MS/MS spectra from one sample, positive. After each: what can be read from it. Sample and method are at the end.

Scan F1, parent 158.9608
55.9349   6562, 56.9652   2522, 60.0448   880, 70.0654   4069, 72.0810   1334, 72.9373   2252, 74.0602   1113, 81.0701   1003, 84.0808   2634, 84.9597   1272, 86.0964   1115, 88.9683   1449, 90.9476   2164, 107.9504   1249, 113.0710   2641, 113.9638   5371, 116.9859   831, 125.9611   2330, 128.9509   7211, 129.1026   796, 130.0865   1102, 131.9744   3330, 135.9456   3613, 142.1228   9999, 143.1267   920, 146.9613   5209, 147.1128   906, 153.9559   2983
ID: Likely iron adduct ion: FeC3H5NO3+. It comes off at 0.8 min.

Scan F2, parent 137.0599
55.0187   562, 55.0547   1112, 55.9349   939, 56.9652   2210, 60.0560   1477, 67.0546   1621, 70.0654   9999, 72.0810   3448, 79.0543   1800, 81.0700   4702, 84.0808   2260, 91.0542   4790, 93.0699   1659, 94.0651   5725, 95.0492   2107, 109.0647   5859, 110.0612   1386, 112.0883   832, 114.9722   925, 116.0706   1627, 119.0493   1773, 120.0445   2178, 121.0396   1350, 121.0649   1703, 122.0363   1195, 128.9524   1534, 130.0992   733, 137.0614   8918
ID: Precursor loses H2O to 119.0493, CO to 109.0647, C2H2O to 95.0492, CH2O2 to 91.0542. Small ions: 93.0699 C7H9+, 91.0542 C7H7+, 81.0700 C6H9+, 79.0543 C6H7+, 72.0810 C4H10N+, 67.0546 C5H7+, 55.0547 C4H7+, 55.0187 C3H3O+. No confident formula. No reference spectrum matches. It comes off at 1.0 min.

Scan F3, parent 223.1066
56.9653   385, 60.0448   276, 70.0654   580 "C4H8N+", 72.0810   812 "C4H10N+", 84.0445   348, 84.0808   626 "C5H10N+", 84.9597   438, 86.0964   1089 "C5H12N+", 107.0492   208, 120.0809   9999 "C8H10N+", 121.0843   1063, 126.0565   275, 129.1024   500, 130.0866   417 "C6H12NO2+ loss of C5H3NO", 138.0553   315, 143.1180   209, 147.1129   371, 154.9420   257, 155.9749   265, 172.9524   1188, 175.1193   176, 176.1093   200, 190.9631   475, 190.9887   478, 200.9726   276, 218.9836   1817, 219.9843   375, 223.1080   303 "precursor"
ID: Ion C11H15N2O3+, likely [M+H]+ of C11H14N2O3; structure open. It comes off at 0.7 min.

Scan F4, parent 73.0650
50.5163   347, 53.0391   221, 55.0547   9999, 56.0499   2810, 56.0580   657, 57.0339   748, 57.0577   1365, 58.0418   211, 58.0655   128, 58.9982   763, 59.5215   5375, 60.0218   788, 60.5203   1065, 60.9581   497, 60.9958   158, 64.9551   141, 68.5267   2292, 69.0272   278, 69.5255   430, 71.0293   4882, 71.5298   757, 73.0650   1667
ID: Ion C4H9O+, likely [M+H]+ of C4H8O; structure open. Much of the strong signal is not assigned to this ion. It comes off at 1.0 min.

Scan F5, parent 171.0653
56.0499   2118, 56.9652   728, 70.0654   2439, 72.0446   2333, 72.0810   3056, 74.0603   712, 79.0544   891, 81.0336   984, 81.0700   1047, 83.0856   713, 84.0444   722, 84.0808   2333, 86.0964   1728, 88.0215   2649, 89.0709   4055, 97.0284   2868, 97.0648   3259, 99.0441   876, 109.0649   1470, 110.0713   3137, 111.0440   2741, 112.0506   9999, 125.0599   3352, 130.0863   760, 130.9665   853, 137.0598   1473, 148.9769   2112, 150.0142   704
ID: Precursor loses CH2O2 to 125.0599, C2H4O2 to 111.0440, C2H2O3 to 97.0648. Small ions: 89.0709 C3H9N2O+, 83.0856 C6H11+, 81.0700 C6H9+, 79.0544 C6H7+. No confident formula. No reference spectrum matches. It comes off at 1.0 min.

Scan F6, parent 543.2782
70.0654   9813 "C4H8N+", 72.0813   566 "C4H10N+", 84.0809   1410 "C5H10N+", 86.0965   4038 "C5H12N+", 115.0879   653, 116.0716   569 "C5H10NO2+", 129.1038   1911, 137.1078   1033 "C8H13N2+", 155.1202   846, 167.0836   861, 171.1151   625, 183.1154   731, 184.1110   790 "C13H14N+", 187.0709   1636 "C7H11N2O4+", 188.0740   1285, 201.1265   1211 "C14H17O+", 204.0983   2363 "C7H14N3O4+", 212.1031   3913 "C9H14N3O3+", 213.0899   660, 215.1395   1457 "C10H19N2O3+", 238.1208   605, 240.1377   719 "C16H18NO+", 243.1376   594 "C16H19O2+", 284.1230   1716 "C12H18N3O5+", 298.1424   721, 301.1497   9999, 302.1537   1714, 543.2770   2357 "precursor"
ID: Ion C23H39N6O9+, likely [M+H]+ of C23H38N6O9; structure open. It comes off at 1.0 min.

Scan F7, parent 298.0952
61.0110   264, 70.0654   1633 "C4H8N+", 72.0810   1033 "C4H10N+", 84.0451   244, 84.0808   490 "C5H10N+", 86.0965   1701 "C5H12N+", 97.0294   184, 110.0716   467 "C5H8N3+", 116.0706   584 "C5H10NO2+", 120.0822   245, 122.0714   762 "C6H8N3+", 130.0878   200, 131.0538   173, 136.0620   9999 "C5H6N5+ protonated adenine", 137.0667   537, 139.0981   340, 145.0336   244, 150.0568   170, 175.1193   457, 183.1519   243, 185.1675   218, 187.1080   1238, 211.1479   177, 239.1172   214, 252.0970   358, 262.1106   171, 272.1711   668, 298.0964   331 "precursor"
ID: Likely 5'-methylthioadenosine, CSCC1OC(n2cnc3c(N)ncnc32)C(O)C1O (C11H15N5O3S, [M+H]+). Likely class: 5'-deoxyribonucleosides. It comes off at 1.0 min.
Possible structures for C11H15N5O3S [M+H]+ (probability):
5'-methylthioadenosine, CSCC1OC(n2cnc3c(N)ncnc32)C(O)C1O (0.84)
something else (0.16)

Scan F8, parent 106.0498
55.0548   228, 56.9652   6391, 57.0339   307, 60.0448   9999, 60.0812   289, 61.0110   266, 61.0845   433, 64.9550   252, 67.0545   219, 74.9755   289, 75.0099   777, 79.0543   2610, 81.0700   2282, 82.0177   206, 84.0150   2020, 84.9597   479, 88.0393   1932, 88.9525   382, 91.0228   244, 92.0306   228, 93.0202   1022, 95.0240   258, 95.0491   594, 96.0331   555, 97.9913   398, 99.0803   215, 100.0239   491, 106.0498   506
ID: Tentatively SERINE, NC(CO)C(=O)O (C3H7NO3, [M+H]+). It comes off at 0.8 min.

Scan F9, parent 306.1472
56.0500   575 "C3H6N+", 70.0654   1667 "C4H8N+", 72.0810   5683 "C4H10N+", 74.0604   556 "C3H8NO+", 84.0444   703 "C4H6NO+", 84.0808   1554 "C5H10N+", 86.0965   3188 "C5H12N+", 102.0552   792 "C4H8NO2+", 104.0529   2313, 110.0714   615 "C5H8N3+", 120.0823   456, 129.1024   9999 "C6H13N2O+", 130.0501   673 "C5H8NO3+", 130.0669   451, 130.1062   594, 132.0809   595 "C9H10N+", 132.1021   546 "C6H14NO2+", 133.0319   1290, 146.1177   560 "C7H16NO2+", 150.0583   5263, 157.0972   2051 "C7H13N2O2+", 159.0791   426, 159.0915   1991 "C10H11N2+", 164.0841   487, 207.0801   828, 272.1529   1144, 289.1171   692 "C15H17N2O4+ loss of NH3", 290.1594   1296
ID: Ion formula probably C15H20N3O4+. It comes off at 1.0 min.

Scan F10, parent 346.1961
60.0448   1122 "C2H6NO+", 70.0653   846 "C4H8N+", 72.0810   5917 "C4H10N+", 74.0602   1410 "C3H8NO+", 84.0444   617 "C4H6NO+", 84.0808   721 "C5H10N+", 86.0964   9999 "C5H12N+", 87.1006   523, 105.0658   985 "C3H9N2O2+", 118.0862   758 "C5H12NO2+", 129.0657   438 "C5H9N2O2+", 129.1038   437, 132.1021   942 "C6H14NO2+", 171.0764   688 "C7H11N2O3+", 173.1309   777, 183.1130   684 "C9H15N2O2+", 185.1649   5927 "C10H21N2O+", 186.1152   461, 186.1688   781, 189.0872   972 "C7H13N2O4+", 199.9902   528, 200.1398   443 "C9H18N3O2+", 201.1238   657 "C9H17N2O3+", 213.1598   2066 "C11H21N2O2+", 216.0978   1571 "C8H14N3O4+", 217.0818   761 "C8H13N2O5+", 247.1294   764 "C10H19N2O5+ loss of C5H9NO", 329.1799   472
ID: Ion C15H28N3O6+, likely [M+H]+ of C15H27N3O6; structure open. Likely class: Polypeptides. It comes off at 0.9 min.
Possible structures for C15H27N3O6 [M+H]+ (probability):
Val-Leu-Asp, CC(C)CC(NC(=O)C(N)C(C)C)C(=O)NC(CC(=O)O)C(=O)O (0.11)
Val-Ile-Asp, CCC(C)C(NC(=O)C(N)C(C)C)C(=O)NC(CC(=O)O)C(=O)O (0.05)
Leu-Val-Asp, CC(C)CC(N)C(=O)NC(C(=O)NC(CC(=O)O)C(=O)O)C(C)C (0.03)
something else (0.81)

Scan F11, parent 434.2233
70.0654   4653 "C4H8N+", 72.0810   2119 "C4H10N+", 74.0607   545 "C3H8NO+", 84.0453   731 "C4H6NO+", 84.0817   724 "C5H10N+", 86.0965   2883 "C5H12N+", 104.0539   718, 112.0768   679 "C6H10NO+", 112.0871   1594 "C5H10N3+", 116.0720   618, 129.1040   568, 130.0514   524 "C8H6N2+•", 130.0880   461, 132.1033   664, 175.1213   630, 188.0736   637, 211.1085   1029 "C10H15N2O3+", 213.1268   624, 214.1107   638 "C13H14N2O+•", 232.1183   1439, 272.1723   1538 "C11H22N5O3+", 314.1814   1232, 326.1870   754, 337.1713   1617 "C12H25N4O7+ loss of C5H7NO", 339.1614   928, 398.2054   1251 "C17H28N5O6+ loss of 2 H2O", 416.2218   668, 434.2250   9999 "precursor"
ID: Ion C17H32N5O8+, likely [M+H]+ of C17H31N5O8; structure open. Likely class: Carboxylic acids and derivatives. A better scan would help confirm this. It comes off at 1.0 min.

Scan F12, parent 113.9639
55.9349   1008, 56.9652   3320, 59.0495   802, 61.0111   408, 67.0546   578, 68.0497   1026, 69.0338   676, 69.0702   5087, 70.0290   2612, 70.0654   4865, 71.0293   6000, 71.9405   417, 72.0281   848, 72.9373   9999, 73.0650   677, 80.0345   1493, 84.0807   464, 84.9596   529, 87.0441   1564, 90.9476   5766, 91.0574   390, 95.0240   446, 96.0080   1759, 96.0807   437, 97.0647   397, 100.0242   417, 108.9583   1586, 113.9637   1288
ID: Likely iron adduct ion: FeC2H4NO+. It comes off at 0.9 min.

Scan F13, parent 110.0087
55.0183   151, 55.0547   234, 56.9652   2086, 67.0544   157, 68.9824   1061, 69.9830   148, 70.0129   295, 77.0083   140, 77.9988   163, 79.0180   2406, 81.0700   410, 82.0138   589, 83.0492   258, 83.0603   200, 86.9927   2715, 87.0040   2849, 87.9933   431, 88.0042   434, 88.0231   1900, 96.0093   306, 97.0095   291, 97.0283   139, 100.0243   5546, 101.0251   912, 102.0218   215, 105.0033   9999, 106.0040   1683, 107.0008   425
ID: Likely magnesium adduct ion: MgC3H4NO2+. It comes off at 0.9 min.

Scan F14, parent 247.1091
56.0499   2529 "C3H6N+", 56.9653   448, 61.0110   607 "C2H5S+", 69.0701   503 "C5H9+", 70.0654   2046 "C4H8N+", 72.0810   3137 "C4H10N+", 74.0603   781 "C3H8NO+", 84.0445   660 "C4H6NO+", 84.0808   2197 "C5H10N+", 86.0965   9999 "C5H12N+", 87.0552   935 "C3H7N2O+", 87.0997   856, 88.0392   757 "C3H6NO2+", 104.0528   6718 "C4H10NS+", 107.0492   494 "C7H7O+", 115.0502   615 "C4H7N2O2+", 116.0707   9394 "C5H10NO2+", 129.1024   2080 "C6H13N2O+", 130.0864   1582 "C6H12NO2+", 132.1021   2500 "C6H14NO2+", 134.0814   2273 "C5H12NO3+", 143.1180   560 "C7H15N2O+", 147.1130   2007, 189.1236   438 "C8H17N2O3+ loss of C2H2S", 199.1081   658 "C9H15N2O3+ loss of CH4S", 201.1234   933 "C9H17N2O3+ loss of CH2S", 217.0954   463, 230.1033   1998
ID: [M+H]+ of C10H18N2O3S; probably Methionylproline, CSCCC(N)C(=O)N1CCCC1C(=O)O or a near isomer. Likely class: Carboxylic acids and derivatives. It comes off at 0.9 min.
Possible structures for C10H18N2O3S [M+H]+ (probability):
Methionylproline, CSCCC(N)C(=O)N1CCCC1C(=O)O (0.70)
something else (0.30)

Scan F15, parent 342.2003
70.0654   7646 "C4H8N+", 72.0810   1770 "C4H10N+", 84.0453   492 "C4H6NO+", 84.0808   729 "C5H10N+", 86.0964   4209 "C5H12N+", 110.0713   8349 "C5H8N3+", 112.0506   9999 "C4H6N3O+", 116.0706   3672 "C5H10NO2+", 129.1038   614, 147.0573   638, 156.0766   2191 "C6H10N3O2+", 183.1130   737 "C9H15N2O2+", 183.1495   763 "C10H19N2O+", 190.0611   3486, 209.1401   1141 "C12H19NO2+•", 214.0534   950, 215.1426   482 "C15H19O+", 228.1341   584 "C10H18N3O3+", 229.1549   680 "C11H21N2O3+", 231.0971   5029 "C9H15N2O5+", 232.0671   1319, 237.1354   1008 "C13H19NO3+•", 246.0434   727, 294.0466   1317, 296.1956   2073 "C15H26N3O3+ loss of CH2O2", 306.0464   1932, 309.1482   504, 342.2026   8456 "precursor"
ID: Ion formula probably C16H28N3O5+. It comes off at 1.0 min.

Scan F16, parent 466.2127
60.0565   400, 70.0654   5165 "C4H8N+", 72.0811   1677 "C4H10N+", 84.0450   373 "C4H6NO+", 84.0815   399 "C5H10N+", 86.0966   1841 "C5H12N+", 110.0718   320 "C5H8N3+", 112.0776   284, 112.0867   1332 "C5H10N3+", 116.0714   295 "C5H10NO2+", 120.0808   1933 "C8H10N+", 136.0758   1514 "C8H10NO+", 140.0837   796, 147.0780   272, 175.1208   399, 188.0710   4357 "C11H10NO2+", 205.0977   1867 "C11H13N2O2+", 225.0897   673, 243.0966   2464 "C10H15N2O5+", 245.1150   292 "C10H17N2O5+", 279.1372   283, 287.1390   744 "C16H19N2O3+", 304.1601   1498 "C11H22N5O5+", 346.1781   958, 353.1488   341, 371.1521   1146, 430.2022   836, 466.2144   9999 "precursor"
ID: Ion formula probably C17H32N5O10+. A better scan would help confirm this. It comes off at 1.0 min.

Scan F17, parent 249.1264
55.0547   748 "C4H7+", 56.0499   2441 "C3H6N+", 56.9652   1138, 70.0654   2223 "C4H8N+", 72.0810   9999 "C4H10N+", 74.0602   1080 "C3H8NO+", 84.0444   1045 "C4H6NO+", 84.0808   1758 "C5H10N+", 84.9605   1811, 86.0964   3379 "C5H12N+", 104.0528   5722 "C4H10NS+", 106.0487   1000 "C3H8NO3+", 110.0714   809, 116.0707   2097 "C5H10NO2+", 129.1039   1382, 130.0878   684, 147.0159   870, 150.0603   1592, 175.1191   776, 186.1123   1289 "C9H16NO3+ loss of CH5NS", 189.0275   740, 201.1242   1278 "C9H17N2O3+ loss of CH4S", 214.1125   840, 222.0439   2269, 232.1216   847, 232.9278   1665, 240.0553   1002, 244.0670   940
ID: [M+H]+ of C10H20N2O3S; a weak lead is met-val, CSCCC(N)C(=O)NC(C(=O)O)C(C)C or something close to it. Likely class: Carboxylic acids and derivatives. It comes off at 0.8 min.
Possible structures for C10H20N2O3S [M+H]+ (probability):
met-val, CSCCC(N)C(=O)NC(C(=O)O)C(C)C (0.56)
something else (0.44)

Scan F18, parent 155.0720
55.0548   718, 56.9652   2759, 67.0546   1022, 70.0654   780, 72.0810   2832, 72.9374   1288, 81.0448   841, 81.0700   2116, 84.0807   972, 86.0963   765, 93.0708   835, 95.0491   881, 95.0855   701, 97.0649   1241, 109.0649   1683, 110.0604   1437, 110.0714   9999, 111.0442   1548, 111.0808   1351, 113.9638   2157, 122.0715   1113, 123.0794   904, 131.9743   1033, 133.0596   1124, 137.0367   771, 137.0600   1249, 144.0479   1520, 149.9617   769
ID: Small ions: 95.0855 C7H11+, 93.0708 C7H9+, 81.0700 C6H9+, 67.0546 C5H7+, 55.0548 C4H7+. No confident formula. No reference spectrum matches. It comes off at 0.9 min.

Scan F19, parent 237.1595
56.9652   532, 60.0448   262, 70.0654   669 "C4H8N+", 72.0810   4399 "C4H10N+", 73.0843   267, 84.0445   375, 84.0808   980 "C5H10N+", 84.9597   914, 86.0965   1660 "C5H12N+", 88.0393   262, 107.0491   2252 "C7H7O+", 120.0809   9999 "C8H10N+", 121.0844   946, 129.1024   739 "C6H13N2O+", 130.0865   700 "C6H12NO2+", 136.0759   579 "C8H10NO+", 147.1129   525, 149.0598   907 "C9H9O2+ loss of C4H12N2", 175.1191   359, 182.0809   261, 186.9680   682, 192.0882   493, 192.1027   237, 201.1237   331, 204.9785   264, 220.1332   5610 "C13H18NO2+ loss of NH3", 221.1367   942, 237.1597   2566 "precursor"
ID: Tentatively N-(4-aminobutyl)-3-(4-hydroxyphenyl)propanimidic acid, NCCCCNC(=O)CCc1ccc(O)cc1 (C13H20N2O2, [M+H]+). It comes off at 0.7 min.
Possible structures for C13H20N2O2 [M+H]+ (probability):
N-(4-aminobutyl)-3-(4-hydroxyphenyl)propanimidic acid, NCCCCNC(=O)CCc1ccc(O)cc1 (0.61)
N-(4-aminobutyl)-3-(2-hydroxyphenyl)propanamide, NCCCCNC(=O)CCc1ccccc1O (0.05)
something else (0.34)

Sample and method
Sample origin: Mus musculus
MS platform: Q-Exactive
Preparation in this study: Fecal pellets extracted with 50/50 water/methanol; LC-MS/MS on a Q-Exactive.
Run details: genotype: LDLR knockout; medium: high-fat diet; latitude and longitude as deposited: 32.84 N, 117.26 W; dose: 4 weeks; extract: 50/50 water/methanol; treatment: intermittent hypoxia (IHH); cage: 9; time: collection 5; material: feces; setting: In chamber
Data set: Mouse Fecal Metabolites
